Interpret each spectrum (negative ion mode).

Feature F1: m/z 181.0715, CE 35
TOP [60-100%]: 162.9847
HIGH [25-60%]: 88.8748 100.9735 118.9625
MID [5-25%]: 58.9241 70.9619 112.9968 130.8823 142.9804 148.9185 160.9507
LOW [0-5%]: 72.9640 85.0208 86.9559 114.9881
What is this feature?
Ion formula probably C6H13O6-. Much of the strong signal is not assigned to this ion. The spectrum may be mixed. Observed at 21.9 min.

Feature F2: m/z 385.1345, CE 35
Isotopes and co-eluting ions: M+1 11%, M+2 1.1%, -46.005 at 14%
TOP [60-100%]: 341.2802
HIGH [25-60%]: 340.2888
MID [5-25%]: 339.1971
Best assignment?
Ion formula probably C14H25O12-. Another ion of the same compound would help confirm this. Much of the strong signal is not assigned to this ion. Observed at 22.3 min.

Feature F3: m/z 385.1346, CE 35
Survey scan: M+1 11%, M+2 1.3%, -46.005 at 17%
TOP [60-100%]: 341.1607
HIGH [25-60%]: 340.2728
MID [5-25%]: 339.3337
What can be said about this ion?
Ion formula probably C14H25O12-. Another ion of the same compound would help confirm this. Much of the strong signal is not assigned to this ion. Observed at 22.3 min.

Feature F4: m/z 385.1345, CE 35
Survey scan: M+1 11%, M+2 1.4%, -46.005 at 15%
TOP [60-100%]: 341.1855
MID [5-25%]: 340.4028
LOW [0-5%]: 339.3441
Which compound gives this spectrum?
Ion formula probably C14H25O12-. Another ion of the same compound would help confirm this. Much of the strong signal is not assigned to this ion. Observed at 22.3 min.

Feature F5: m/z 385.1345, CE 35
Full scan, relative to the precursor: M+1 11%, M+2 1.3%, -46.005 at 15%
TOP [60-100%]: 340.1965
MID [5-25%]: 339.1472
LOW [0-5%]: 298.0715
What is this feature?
Ion formula probably C14H25O12-. Another ion of the same compound would help confirm this. Much of the strong signal is not assigned to this ion. Observed at 22.4 min.

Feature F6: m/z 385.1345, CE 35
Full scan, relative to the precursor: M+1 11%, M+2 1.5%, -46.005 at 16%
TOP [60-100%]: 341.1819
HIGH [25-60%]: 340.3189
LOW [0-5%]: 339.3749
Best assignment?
Ion formula probably C14H25O12-. Another ion of the same compound would help confirm this. Much of the strong signal is not assigned to this ion. Observed at 22.5 min.

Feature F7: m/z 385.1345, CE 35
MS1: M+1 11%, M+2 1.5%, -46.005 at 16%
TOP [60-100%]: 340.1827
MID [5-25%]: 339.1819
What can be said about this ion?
Ion formula probably C14H25O12-. Another ion of the same compound would help confirm this. Much of the strong signal is not assigned to this ion. Observed at 22.5 min.

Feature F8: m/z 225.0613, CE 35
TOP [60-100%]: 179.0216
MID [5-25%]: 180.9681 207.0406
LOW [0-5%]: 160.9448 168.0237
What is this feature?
The ion is C7H13O8-. This scan alone may not settle the call. Much of the strong signal is not assigned to this ion. The spectrum may be mixed. Observed at 22.6 min.

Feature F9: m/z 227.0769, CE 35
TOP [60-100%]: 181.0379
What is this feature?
Ion formula probably C7H15O8-. Another ion of the same compound would help confirm this. Much of the strong signal is not assigned to this ion. The spectrum may be mixed. Observed at 22.7 min.

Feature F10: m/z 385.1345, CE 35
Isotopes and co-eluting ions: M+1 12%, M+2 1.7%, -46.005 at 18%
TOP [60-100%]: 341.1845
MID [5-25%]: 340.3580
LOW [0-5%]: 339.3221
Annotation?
Ion formula probably C14H25O12-. Another ion of the same compound would help confirm this. Much of the strong signal is not assigned to this ion. Observed at 22.7 min.

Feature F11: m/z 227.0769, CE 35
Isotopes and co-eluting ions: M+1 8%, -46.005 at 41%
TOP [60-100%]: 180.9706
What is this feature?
Ion formula probably C7H15O8-. Another ion of the same compound would help confirm this. Much of the strong signal is not assigned to this ion. Observed at 22.8 min.

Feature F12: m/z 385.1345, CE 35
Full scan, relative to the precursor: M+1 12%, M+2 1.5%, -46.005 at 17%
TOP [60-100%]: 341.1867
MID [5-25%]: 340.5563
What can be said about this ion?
Ion formula probably C14H25O12-. Another ion of the same compound would help confirm this. Much of the strong signal is not assigned to this ion. Observed at 22.8 min.

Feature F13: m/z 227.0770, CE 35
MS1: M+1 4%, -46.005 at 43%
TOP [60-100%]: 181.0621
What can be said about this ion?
Ion formula probably C7H15O8-. Another ion of the same compound would help confirm this. Much of the strong signal is not assigned to this ion. Observed at 22.8 min.

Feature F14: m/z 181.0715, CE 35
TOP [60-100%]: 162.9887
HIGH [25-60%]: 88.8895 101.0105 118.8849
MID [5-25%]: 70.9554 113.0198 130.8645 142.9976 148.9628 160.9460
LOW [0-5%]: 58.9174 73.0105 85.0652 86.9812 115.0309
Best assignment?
Ion formula probably C6H13O6-. This scan alone may not settle the call. Much of the strong signal is not assigned to this ion. The spectrum may be mixed. Observed at 22.8 min.

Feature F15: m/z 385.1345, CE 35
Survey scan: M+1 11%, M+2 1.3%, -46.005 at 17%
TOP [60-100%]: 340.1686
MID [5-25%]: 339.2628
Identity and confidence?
Ion formula probably C14H25O12-. Another ion of the same compound would help confirm this. Much of the strong signal is not assigned to this ion. Observed at 22.8 min.

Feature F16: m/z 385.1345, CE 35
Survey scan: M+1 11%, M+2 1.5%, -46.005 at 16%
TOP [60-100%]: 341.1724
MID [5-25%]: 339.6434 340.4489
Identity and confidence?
Ion formula probably C14H25O12-. Another ion of the same compound would help confirm this. Much of the strong signal is not assigned to this ion. Observed at 22.9 min.

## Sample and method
Listed for the study as a whole: Petroselinum crispum, blank sample
MS platform: LTQ-FT (Thermo Fisher Scientific)
Sample metadata: treatment: cultivation shelf grown, 15N labeled; cultivar: Paramount; tissue: root; organism: Petroselinum crispum
Dataset: LC-MS analysis of parsley
Accession: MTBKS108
